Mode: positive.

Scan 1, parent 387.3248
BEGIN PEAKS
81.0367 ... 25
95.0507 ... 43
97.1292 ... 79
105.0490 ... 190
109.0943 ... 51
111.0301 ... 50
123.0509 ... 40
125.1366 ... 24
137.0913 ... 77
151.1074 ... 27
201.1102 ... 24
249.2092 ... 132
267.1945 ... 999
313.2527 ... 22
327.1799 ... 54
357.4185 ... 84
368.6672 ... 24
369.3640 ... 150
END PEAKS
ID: The ion is C26H43O2+. A better scan would help confirm this. Much of the strong signal is not assigned to this ion. Eluted at 2664 s.

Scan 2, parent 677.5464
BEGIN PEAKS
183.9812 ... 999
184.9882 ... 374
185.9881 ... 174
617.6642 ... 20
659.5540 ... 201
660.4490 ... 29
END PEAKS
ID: Likely inorganic or metal-containing ion. Eluted at 2656 s.

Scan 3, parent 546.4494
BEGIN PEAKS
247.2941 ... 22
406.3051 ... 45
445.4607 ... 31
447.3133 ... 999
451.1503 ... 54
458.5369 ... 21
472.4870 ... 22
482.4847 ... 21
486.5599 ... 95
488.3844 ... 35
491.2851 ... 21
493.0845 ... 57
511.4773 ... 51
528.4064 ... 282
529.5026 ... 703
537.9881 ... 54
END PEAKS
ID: Best ion formula, uncertain: C34H60NO4+. A better scan would help confirm this. Much of the strong signal is not assigned to this ion. Eluted at 2696 s.

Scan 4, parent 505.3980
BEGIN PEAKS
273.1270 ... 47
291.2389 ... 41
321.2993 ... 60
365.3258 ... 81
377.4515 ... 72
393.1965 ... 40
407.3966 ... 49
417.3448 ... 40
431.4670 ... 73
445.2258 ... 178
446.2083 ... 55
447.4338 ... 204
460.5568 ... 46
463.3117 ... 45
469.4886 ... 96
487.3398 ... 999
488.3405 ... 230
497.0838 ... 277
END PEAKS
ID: Best ion formula, uncertain: C30H53N2O4+. A better scan would help confirm this. Much of the strong signal is not assigned to this ion. Eluted at 2667 s.

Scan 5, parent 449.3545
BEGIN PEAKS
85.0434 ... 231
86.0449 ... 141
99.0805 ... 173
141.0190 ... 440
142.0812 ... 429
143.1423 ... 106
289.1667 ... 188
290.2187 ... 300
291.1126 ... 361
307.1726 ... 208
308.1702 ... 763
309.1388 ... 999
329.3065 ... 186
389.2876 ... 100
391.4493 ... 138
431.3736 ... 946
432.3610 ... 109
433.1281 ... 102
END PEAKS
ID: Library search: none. No formula scored well. Small ions: 99.0805 C6H11O+. Eluted at 2661 s.

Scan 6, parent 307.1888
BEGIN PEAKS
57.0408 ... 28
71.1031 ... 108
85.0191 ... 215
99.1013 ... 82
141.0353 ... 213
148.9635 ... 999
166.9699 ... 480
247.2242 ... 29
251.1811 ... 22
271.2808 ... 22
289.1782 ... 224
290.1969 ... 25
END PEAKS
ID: The ion is C18H27O4+. A better scan would help confirm this. Much of the strong signal is not assigned to this ion. Eluted at 2706 s.

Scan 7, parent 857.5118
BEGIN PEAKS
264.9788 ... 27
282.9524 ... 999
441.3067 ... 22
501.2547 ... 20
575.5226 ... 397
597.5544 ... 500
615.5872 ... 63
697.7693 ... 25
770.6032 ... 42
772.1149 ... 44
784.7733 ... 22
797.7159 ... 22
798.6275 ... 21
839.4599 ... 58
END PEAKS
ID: Best ion formula, uncertain: C43H79NaO13P+. A better scan would help confirm this. Eluted at 2665 s.

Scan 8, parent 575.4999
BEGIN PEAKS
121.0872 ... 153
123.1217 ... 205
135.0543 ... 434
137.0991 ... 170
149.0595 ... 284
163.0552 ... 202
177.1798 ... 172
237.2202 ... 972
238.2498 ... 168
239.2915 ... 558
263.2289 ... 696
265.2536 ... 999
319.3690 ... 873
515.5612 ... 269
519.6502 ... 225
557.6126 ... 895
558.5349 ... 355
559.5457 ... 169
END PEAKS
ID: The ion is C37H67O4+. A better scan would help confirm this. Eluted at 2688 s.

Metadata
Source: Homo sapiens
Acquired on: LTQ Orbitrap Velos
Study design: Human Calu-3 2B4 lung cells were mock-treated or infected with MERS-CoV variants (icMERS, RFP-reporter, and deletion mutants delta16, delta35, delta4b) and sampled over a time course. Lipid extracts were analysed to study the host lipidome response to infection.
Material: Calu-3 2B4 cells
Time: 0 hours
Treatment: icMERS-CoV infection
Method: lipidomics, positive mode
Dataset: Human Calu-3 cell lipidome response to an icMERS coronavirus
